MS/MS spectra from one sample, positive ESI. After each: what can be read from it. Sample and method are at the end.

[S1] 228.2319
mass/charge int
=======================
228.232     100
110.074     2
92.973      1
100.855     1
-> Ion formula probably C14H30NO+. Observed at 0.1 min.

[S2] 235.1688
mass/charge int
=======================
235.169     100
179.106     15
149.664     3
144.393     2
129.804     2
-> C15H23O2+; most likely C15H22O2 as [M+H]+. No structure assigned. A better scan would help confirm this. Observed at 0.1 min.
Peak assignments: 235.169 C15H23O2+ precursor | 179.106 C11H15O2+ loss of C4H8

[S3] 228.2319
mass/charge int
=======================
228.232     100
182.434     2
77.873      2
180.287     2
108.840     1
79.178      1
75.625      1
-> Ion formula C14H30NO+; adduct and structure open. A better scan would help confirm this. Observed at 0.1 min.

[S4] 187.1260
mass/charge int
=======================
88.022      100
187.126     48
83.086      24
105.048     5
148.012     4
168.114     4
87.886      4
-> Likely 3-cyclohexyl-1,1-dimethylthiourea, CN(C)C(=S)NC1CCCCC1 (C9H18N2S, [M+H]+). Observed at 0.2 min.
Peak assignments: 187.126 C9H19N2S+ precursor | 105.048 C3H9N2S+ loss of C6H10 | 88.022 C3H6NS+ loss of C6H13N | 83.086 C6H11+ (piece *C1CCCCC1)
Ranked candidates for C9H18N2S [M+H]+: 3-cyclohexyl-1,1-dimethylthiourea, CN(C)C(=S)NC1CCCCC1: 75% | something else: 25%

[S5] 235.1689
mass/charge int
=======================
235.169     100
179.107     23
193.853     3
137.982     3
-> C15H23O2+; most likely C15H22O2 as [M+H]+. No structure assigned. Observed at 0.2 min.
Peak assignments: 235.169 C15H23O2+ precursor | 179.107 C11H15O2+ loss of C4H8

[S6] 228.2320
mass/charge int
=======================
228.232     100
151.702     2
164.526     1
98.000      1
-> Ion formula C14H30NO+; adduct and structure open. A better scan would help confirm this. Observed at 0.2 min.

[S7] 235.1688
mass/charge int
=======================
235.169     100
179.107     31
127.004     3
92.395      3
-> C15H23O2+; most likely C15H22O2 as [M+H]+. No structure assigned. A better scan would help confirm this. Observed at 0.3 min.
Peak assignments: 235.169 C15H23O2+ precursor | 179.107 C11H15O2+ loss of C4H8

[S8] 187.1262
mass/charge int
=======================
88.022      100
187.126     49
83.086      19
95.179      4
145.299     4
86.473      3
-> Likely 3-cyclohexyl-1,1-dimethylthiourea, CN(C)C(=S)NC1CCCCC1 (C9H18N2S, [M+H]+). Observed at 0.3 min.
Peak assignments: 187.126 C9H19N2S+ precursor | 88.022 C3H6NS+ loss of C6H13N | 83.086 C6H11+ (piece *C1CCCCC1)
Ranked candidates for C9H18N2S [M+H]+: 3-cyclohexyl-1,1-dimethylthiourea, CN(C)C(=S)NC1CCCCC1: 72% | something else: 28%

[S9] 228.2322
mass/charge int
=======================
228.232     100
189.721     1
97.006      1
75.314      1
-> Ion formula C14H30NO+; adduct and structure open. A better scan would help confirm this. Observed at 0.4 min.

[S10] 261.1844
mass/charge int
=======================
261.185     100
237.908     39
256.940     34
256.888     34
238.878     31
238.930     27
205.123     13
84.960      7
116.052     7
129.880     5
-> Ion formula probably C17H25O2+. A better scan would help confirm this. Much of the strong signal is not assigned to this ion. Observed at 0.5 min.

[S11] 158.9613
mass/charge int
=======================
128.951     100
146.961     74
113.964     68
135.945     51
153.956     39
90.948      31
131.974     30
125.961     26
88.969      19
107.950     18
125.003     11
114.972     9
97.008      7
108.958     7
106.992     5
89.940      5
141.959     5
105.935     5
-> Likely inorganic or metal-containing ion. Observed at 0.5 min.

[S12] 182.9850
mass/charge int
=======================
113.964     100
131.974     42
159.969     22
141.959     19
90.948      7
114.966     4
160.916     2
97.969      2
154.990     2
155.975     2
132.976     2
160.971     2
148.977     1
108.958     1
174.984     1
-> Likely inorganic or metal-containing ion. Observed at 0.5 min.

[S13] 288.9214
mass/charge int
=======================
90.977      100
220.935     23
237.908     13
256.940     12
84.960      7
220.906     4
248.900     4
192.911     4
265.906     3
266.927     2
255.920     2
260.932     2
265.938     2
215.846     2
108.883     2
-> Likely inorganic or metal-containing ion. Observed at 0.5 min.

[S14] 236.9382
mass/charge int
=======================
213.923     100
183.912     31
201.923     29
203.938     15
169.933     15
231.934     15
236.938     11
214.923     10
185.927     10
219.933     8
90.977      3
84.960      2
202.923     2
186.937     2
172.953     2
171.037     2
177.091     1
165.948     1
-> Likely inorganic or metal-containing ion. Observed at 0.5 min.

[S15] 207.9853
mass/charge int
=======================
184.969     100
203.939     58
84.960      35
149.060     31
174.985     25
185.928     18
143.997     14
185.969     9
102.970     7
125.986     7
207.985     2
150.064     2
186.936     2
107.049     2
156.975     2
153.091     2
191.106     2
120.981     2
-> Likely inorganic or metal-containing ion. Observed at 0.5 min.

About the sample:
MS platform: Q Exactive
Study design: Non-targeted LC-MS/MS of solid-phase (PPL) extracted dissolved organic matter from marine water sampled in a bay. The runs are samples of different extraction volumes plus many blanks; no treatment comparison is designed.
Method: positive mode
Run type: blank
Study: Marine DOM Hawaii K-Bay Survey
Accession: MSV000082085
